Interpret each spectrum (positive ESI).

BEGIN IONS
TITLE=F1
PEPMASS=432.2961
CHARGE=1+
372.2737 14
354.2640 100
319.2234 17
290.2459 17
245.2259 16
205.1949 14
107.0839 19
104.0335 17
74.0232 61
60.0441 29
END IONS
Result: Likely 4-acetyloxy-2-amino-3,5,14-trihydroxyicos-6-enoic acid, CCCCCCC(O)CCCCCCC=CC(O)C(OC(C)=O)C(O)C(N)C(=O)O or a close isomer (C22H41NO7, [M+H]+). It comes off at 8.2 min.
Possible structures for C22H41NO7 [M+H]+ (probability): 21% Sphingofungin C, CCCCCCC(O)CCCCCCC=CC(OC(C)=O)C(O)C(O)C(N)C(=O)O | 4% 4-acetyloxy-2-amino-3,5,14-trihydroxyicos-6-enoic acid, CCCCCCC(O)CCCCCCC=CC(O)C(OC(C)=O)C(O)C(N)C(=O)O | 75% other

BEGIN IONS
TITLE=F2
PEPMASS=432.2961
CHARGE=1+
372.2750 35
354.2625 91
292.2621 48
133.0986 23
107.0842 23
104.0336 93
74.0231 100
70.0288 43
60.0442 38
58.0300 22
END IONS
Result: Likely 4-acetyloxy-2-amino-3,5,14-trihydroxyicos-6-enoic acid, CCCCCCC(O)CCCCCCC=CC(O)C(OC(C)=O)C(O)C(N)C(=O)O or a close isomer (C22H41NO7, [M+H]+). It comes off at 8.2 min.
Possible structures for C22H41NO7 [M+H]+ (probability): 21% Sphingofungin C, CCCCCCC(O)CCCCCCC=CC(OC(C)=O)C(O)C(O)C(N)C(=O)O | 4% 4-acetyloxy-2-amino-3,5,14-trihydroxyicos-6-enoic acid, CCCCCCC(O)CCCCCCC=CC(O)C(OC(C)=O)C(O)C(N)C(=O)O | 75% other

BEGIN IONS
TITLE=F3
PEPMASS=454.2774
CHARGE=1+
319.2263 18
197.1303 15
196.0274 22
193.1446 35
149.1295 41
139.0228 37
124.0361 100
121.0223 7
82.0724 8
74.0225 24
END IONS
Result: Best ion formula, uncertain: C22H41NNaO7+. A better scan would help confirm this. It comes off at 8.4 min.
Possible structures for C22H41NO7 [M+Na]+ (probability): 6% Sphingofungin D, CCCCCCC(O)CCCCCCC=CC(O)C(O)C(O)C(NC(C)=O)C(=O)O | 4% 4-acetyloxy-2-amino-3,5,14-trihydroxyicos-6-enoic acid, CCCCCCC(O)CCCCCCC=CC(O)C(OC(C)=O)C(O)C(N)C(=O)O | 90% other

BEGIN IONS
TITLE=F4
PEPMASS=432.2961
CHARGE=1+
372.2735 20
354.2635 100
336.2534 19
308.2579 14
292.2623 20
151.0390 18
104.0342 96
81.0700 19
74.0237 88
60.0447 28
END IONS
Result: Likely 4-acetyloxy-2-amino-3,5,14-trihydroxyicos-6-enoic acid, CCCCCCC(O)CCCCCCC=CC(O)C(OC(C)=O)C(O)C(N)C(=O)O or a close isomer (C22H41NO7, [M+H]+). It comes off at 8.1 min.
Possible structures for C22H41NO7 [M+H]+ (probability): 21% Sphingofungin C, CCCCCCC(O)CCCCCCC=CC(OC(C)=O)C(O)C(O)C(N)C(=O)O | 4% 4-acetyloxy-2-amino-3,5,14-trihydroxyicos-6-enoic acid, CCCCCCC(O)CCCCCCC=CC(O)C(OC(C)=O)C(O)C(N)C(=O)O | 75% other

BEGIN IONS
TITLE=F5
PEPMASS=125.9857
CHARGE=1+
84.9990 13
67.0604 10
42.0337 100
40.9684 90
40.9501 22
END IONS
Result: Likely inorganic or metal-containing ion. A better scan would help confirm this. It comes off at 8.4 min.

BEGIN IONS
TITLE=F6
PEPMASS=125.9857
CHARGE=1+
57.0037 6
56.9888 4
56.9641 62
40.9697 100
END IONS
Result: Likely inorganic or metal-containing ion. It comes off at 8.1 min.

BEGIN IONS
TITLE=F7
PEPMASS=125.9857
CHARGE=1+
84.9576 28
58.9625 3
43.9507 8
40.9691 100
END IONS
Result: Likely inorganic or metal-containing ion. It comes off at 8.2 min.

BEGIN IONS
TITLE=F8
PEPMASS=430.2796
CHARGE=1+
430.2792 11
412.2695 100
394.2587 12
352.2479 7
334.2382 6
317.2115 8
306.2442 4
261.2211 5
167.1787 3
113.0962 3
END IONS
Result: Likely formula C22H39NO7 ([M+H]+, ion C22H40NO7+). A better scan would help confirm this. It comes off at 8.1 min.
Possible structures for C22H39NO7 [M+H]+ (probability): 9% CCCCCCC(=O)CCCCCCC=CC(OC(C)=O)C(O)C(O)C(N)C(=O)O (in silico) | 3% CCCCCCC(=O)CCCCCCC=CC(O)C(OC(C)=O)C(O)C(N)C(=O)O (in silico) | 88% other

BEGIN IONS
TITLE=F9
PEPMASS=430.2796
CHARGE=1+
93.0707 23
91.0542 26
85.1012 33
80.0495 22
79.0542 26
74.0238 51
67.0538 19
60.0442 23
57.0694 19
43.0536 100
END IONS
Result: Likely formula C22H39NO7 ([M+H]+, ion C22H40NO7+). It comes off at 8.2 min.

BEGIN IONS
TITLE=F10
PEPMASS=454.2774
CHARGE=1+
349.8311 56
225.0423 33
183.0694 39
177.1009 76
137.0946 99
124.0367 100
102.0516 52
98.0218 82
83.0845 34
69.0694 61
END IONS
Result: Best ion formula, uncertain: C22H41NNaO7+. A better scan would help confirm this. It comes off at 8.4 min.

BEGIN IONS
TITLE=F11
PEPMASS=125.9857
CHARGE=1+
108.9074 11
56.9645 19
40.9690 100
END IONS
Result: Likely inorganic or metal-containing ion. It comes off at 8.3 min.

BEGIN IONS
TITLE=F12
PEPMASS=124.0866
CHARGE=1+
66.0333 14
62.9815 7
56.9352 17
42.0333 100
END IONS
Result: Tentatively 3,3'-Iminobispropanenitrile, N#CCCNCCC#N (C6H9N3, [M+H]+). Likely class: Organonitrogen compounds. It comes off at 8.1 min.
Possible structures for C6H9N3 [M+H]+ (probability): 62% 3,3'-Iminobispropanenitrile, N#CCCNCCC#N | 10% 2-amino-4,6-dimethylpyrimidine, Cc1cc(C)nc(N)n1 | 8% 2,5-dimethylpyrimidin-4-amine, Cc1ncc(C)c(N)n1 | 20% other

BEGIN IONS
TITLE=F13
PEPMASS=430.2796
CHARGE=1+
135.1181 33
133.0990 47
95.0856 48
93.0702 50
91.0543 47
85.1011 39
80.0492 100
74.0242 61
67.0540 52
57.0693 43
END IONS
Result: Likely formula C22H39NO7 ([M+H]+, ion C22H40NO7+). A better scan would help confirm this. It comes off at 8.1 min.
Possible structures for C22H39NO7 [M+H]+ (probability): 8% CCCCCCC(=O)CCCCCCC=CC(OC(C)=O)C(O)C(O)C(N)C(=O)O (in silico) | 3% CCCCCCC(=O)CCCCCCC=CC(O)C(OC(C)=O)C(O)C(N)C(=O)O (in silico) | 89% other

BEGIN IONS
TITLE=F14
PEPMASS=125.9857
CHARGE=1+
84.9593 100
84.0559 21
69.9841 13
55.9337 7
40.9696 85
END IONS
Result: Likely inorganic or metal-containing ion. It comes off at 8.3 min.

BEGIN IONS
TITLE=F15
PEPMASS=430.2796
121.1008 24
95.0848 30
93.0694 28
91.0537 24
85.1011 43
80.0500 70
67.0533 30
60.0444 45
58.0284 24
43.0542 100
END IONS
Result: Best ion formula, uncertain: C22H40NO7+. It comes off at 8.1 min.

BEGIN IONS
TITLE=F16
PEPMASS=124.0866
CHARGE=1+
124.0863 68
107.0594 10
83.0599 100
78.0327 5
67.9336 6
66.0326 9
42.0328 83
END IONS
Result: The ion is C6H10N3+. Likely class: Organonitrogen compounds. A better scan would help confirm this. It comes off at 8.3 min.

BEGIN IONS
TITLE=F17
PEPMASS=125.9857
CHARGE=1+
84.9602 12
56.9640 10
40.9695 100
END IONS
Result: Likely inorganic or metal-containing ion. It comes off at 8.4 min.

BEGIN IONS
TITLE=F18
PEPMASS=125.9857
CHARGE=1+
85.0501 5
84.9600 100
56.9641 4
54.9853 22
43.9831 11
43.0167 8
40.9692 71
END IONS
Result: Likely inorganic or metal-containing ion. It comes off at 8.1 min.

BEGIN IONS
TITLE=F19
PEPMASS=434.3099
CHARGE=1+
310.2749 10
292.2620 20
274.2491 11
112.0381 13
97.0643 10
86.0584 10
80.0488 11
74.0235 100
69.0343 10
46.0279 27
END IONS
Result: Best ion formula, uncertain: C22H44NO7+. A better scan would help confirm this. It comes off at 8.2 min.

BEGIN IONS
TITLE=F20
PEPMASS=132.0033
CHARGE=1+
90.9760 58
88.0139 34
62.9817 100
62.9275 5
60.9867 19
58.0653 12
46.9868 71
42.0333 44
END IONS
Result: Likely inorganic or metal-containing ion. It comes off at 8.2 min.

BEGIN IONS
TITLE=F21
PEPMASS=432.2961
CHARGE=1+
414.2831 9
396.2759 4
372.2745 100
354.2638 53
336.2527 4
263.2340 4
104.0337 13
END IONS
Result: Likely formula C22H41NO7 ([M+H]+, ion C22H42NO7+). A better scan would help confirm this. It comes off at 8.2 min.
Possible structures for C22H41NO7 [M+H]+ (probability): 17% Sphingofungin C, CCCCCCC(O)CCCCCCC=CC(OC(C)=O)C(O)C(O)C(N)C(=O)O | 5% 4-acetyloxy-2-amino-3,5,14-trihydroxyicos-6-enoic acid, CCCCCCC(O)CCCCCCC=CC(O)C(OC(C)=O)C(O)C(N)C(=O)O | 78% other

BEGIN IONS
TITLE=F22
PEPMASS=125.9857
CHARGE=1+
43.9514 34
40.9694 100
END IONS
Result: Likely inorganic or metal-containing ion. It comes off at 8.4 min.

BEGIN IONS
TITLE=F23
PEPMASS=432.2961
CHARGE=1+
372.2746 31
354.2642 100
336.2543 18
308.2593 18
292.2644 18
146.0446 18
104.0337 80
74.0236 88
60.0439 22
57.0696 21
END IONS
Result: Likely 4-acetyloxy-2-amino-3,5,14-trihydroxyicos-6-enoic acid, CCCCCCC(O)CCCCCCC=CC(O)C(OC(C)=O)C(O)C(N)C(=O)O or a close isomer (C22H41NO7, [M+H]+). It comes off at 8.1 min.
Possible structures for C22H41NO7 [M+H]+ (probability): 21% Sphingofungin C, CCCCCCC(O)CCCCCCC=CC(OC(C)=O)C(O)C(O)C(N)C(=O)O | 4% 4-acetyloxy-2-amino-3,5,14-trihydroxyicos-6-enoic acid, CCCCCCC(O)CCCCCCC=CC(O)C(OC(C)=O)C(O)C(N)C(=O)O | 75% other

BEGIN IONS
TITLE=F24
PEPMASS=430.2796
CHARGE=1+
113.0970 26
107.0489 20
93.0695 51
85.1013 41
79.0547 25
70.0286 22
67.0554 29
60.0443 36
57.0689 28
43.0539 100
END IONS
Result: Likely formula C22H39NO7 ([M+H]+, ion C22H40NO7+). It comes off at 8.1 min.

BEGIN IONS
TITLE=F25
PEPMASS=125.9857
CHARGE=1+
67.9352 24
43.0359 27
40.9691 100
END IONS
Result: Likely inorganic or metal-containing ion. It comes off at 8.2 min.

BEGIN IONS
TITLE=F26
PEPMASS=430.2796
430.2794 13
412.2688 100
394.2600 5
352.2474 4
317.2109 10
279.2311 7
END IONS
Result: Likely formula C22H39NO7 ([M+H]+, ion C22H40NO7+). A better scan would help confirm this. It comes off at 8.1 min.
Possible structures for C22H39NO7 [M+H]+ (probability): 10% CCCCCCC(=O)CCCCCCC=CC(OC(C)=O)C(O)C(O)C(N)C(=O)O (in silico) | 4% CCCCCCC(=O)CCCCCCC=CC(O)C(OC(C)=O)C(O)C(N)C(=O)O (in silico) | 86% other

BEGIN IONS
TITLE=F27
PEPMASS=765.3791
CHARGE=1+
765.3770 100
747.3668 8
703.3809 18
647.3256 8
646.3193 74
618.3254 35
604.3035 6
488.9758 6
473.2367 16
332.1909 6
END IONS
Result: Best ion formula, uncertain: C37H54N6NaO10+. It comes off at 8.1 min.

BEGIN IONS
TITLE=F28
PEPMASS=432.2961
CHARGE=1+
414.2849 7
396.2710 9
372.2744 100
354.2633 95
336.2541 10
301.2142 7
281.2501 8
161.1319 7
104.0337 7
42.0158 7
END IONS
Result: Likely formula C22H41NO7 ([M+H]+, ion C22H42NO7+). A better scan would help confirm this. It comes off at 8.2 min.
Possible structures for C22H41NO7 [M+H]+ (probability): 13% 4-acetyloxy-2-amino-3,5,14-trihydroxyicos-6-enoic acid, CCCCCCC(O)CCCCCCC=CC(O)C(OC(C)=O)C(O)C(N)C(=O)O | 6% Sphingofungin C, CCCCCCC(O)CCCCCCC=CC(OC(C)=O)C(O)C(O)C(N)C(=O)O | 81% other

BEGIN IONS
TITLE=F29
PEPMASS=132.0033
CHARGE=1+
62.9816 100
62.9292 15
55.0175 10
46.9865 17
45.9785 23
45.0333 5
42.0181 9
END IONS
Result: Likely inorganic or metal-containing ion. It comes off at 8.2 min.

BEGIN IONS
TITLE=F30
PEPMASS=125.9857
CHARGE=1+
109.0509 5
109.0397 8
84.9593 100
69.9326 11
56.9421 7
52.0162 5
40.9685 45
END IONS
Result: Likely inorganic or metal-containing ion. It comes off at 8.2 min.

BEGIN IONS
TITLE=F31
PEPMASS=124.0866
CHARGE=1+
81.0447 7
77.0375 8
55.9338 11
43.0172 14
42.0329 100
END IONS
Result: Tentatively 3,3'-Iminobispropanenitrile, N#CCCNCCC#N (C6H9N3, [M+H]+). It comes off at 8.4 min.
Possible structures for C6H9N3 [M+H]+ (probability): 64% 3,3'-Iminobispropanenitrile, N#CCCNCCC#N | 9% 2,4,6-trimethyl-1,3,5-triazine, Cc1nc(C)nc(C)n1 | 27% other

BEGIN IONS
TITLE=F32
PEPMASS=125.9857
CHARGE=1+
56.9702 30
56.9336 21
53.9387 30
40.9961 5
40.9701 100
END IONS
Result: Likely inorganic or metal-containing ion. A better scan would help confirm this. It comes off at 8.1 min.

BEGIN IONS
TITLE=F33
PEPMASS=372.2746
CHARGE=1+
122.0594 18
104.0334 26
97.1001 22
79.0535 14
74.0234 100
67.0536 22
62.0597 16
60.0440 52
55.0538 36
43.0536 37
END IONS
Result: Best ion formula, uncertain: C20H38NO5+. It comes off at 8.1 min.

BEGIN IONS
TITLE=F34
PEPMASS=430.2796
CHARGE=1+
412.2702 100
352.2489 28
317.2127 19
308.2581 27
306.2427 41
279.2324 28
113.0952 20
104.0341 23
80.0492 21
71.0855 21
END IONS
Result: Likely formula C22H39NO7 ([M+H]+, ion C22H40NO7+). It comes off at 8.1 min.

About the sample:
Source: Aspergillus section Flavi
Acquired on: Agilent Quadrupole Time-of-Flight LC/MS
Study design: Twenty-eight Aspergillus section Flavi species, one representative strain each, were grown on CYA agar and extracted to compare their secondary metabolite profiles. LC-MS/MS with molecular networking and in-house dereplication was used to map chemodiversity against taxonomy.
Sample: time: 7 days; extract: isopropanol:ethyl acetate (1:3) with 1% formic acid; medium: Czapek yeast agar (CYA); material: agar culture plugs
Data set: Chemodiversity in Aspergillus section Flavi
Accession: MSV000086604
